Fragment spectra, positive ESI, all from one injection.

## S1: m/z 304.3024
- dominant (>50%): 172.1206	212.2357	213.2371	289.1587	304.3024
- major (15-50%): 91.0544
Composition C21H38N+; not identified further. Retention time: 575 s.

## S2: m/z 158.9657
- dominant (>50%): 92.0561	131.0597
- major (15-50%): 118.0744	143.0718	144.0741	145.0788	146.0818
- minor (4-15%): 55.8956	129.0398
No formula scored well. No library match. Retention time: 576 s.

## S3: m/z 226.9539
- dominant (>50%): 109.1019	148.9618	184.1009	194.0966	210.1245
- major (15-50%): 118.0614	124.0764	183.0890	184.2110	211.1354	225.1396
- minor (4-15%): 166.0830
No formula scored well. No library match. Retention time: 590 s.

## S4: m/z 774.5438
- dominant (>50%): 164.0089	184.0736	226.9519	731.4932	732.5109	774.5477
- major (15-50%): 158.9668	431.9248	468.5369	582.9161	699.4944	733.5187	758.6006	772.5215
Best ion formula, uncertain: C43H78NNaO7P+. Another ion of the same compound would help confirm this. Retention time: 591 s.

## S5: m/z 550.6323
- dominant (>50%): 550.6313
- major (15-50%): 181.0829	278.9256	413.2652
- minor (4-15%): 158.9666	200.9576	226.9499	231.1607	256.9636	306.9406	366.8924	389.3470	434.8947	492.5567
Best ion formula, uncertain: C38H80N+. Some main peaks are unassigned, so the spectrum may be mixed. Retention time: 609 s.

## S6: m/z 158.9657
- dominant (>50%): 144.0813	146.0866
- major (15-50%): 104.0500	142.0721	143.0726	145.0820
No formula scored well. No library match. Retention time: 610 s.

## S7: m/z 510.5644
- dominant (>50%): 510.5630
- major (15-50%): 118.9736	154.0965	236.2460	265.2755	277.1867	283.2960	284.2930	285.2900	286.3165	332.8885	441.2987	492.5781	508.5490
Best ion formula, uncertain: C34H72NO+. Some main peaks are unassigned, so the spectrum may be mixed. Retention time: 614 s.

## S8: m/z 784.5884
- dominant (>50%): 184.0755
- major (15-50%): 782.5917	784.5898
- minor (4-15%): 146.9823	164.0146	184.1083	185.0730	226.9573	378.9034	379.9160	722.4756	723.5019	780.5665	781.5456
Best ion formula, uncertain: C44H83NO8P+. Retention time: 625 s.

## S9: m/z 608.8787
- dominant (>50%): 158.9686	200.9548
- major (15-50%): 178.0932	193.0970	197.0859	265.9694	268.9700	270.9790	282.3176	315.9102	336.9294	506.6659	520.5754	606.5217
Reads as inorganic or metal-containing ion. Estimated probability 0.65. Retention time: 627 s.

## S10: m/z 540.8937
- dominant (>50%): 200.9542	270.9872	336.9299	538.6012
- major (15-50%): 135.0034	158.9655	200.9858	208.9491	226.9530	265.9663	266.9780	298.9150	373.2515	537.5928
Reads as inorganic or metal-containing ion. Estimated probability 0.65. Retention time: 632 s.

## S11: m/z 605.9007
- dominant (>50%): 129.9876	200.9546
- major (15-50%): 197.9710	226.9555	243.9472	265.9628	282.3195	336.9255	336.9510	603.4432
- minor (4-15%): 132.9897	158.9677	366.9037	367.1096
Reads as inorganic or metal-containing ion. Estimated probability 0.65. Retention time: 692 s.

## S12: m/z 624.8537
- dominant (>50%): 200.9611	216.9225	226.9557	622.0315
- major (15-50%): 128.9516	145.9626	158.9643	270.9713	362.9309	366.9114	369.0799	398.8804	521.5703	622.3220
Reads as inorganic or metal-containing ion. Estimated probability 0.65. Retention time: 698 s.

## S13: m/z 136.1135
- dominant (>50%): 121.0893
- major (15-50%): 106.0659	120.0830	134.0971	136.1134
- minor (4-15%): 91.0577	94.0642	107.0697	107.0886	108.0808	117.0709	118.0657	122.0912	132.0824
Best ion formula, uncertain: C9H14N+. This spectrum alone may not be enough to confirm it. Estimated probability 0.56. Retention time: 707 s.
Assigned peaks: 106.0659 = C7H8N+ | 108.0808 = C7H10N+ | 121.0893 = C8H11N+• | 136.1134 = C9H14N+ precursor

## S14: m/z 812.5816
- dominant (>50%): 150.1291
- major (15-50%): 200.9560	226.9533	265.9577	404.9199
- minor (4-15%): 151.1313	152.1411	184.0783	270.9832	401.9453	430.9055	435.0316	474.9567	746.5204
No formula scored well. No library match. Retention time: 712 s.

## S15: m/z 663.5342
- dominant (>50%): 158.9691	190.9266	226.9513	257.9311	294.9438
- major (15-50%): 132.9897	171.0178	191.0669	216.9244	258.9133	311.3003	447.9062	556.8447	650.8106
Reads as inorganic or metal-containing ion. Estimated probability 0.65. Retention time: 717 s.

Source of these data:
Species: Homo sapiens
MS platform: maXis
Preparation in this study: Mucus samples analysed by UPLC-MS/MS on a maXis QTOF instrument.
Material: lung mucus (sputum)
Study: CF sinusitis samples
Accession: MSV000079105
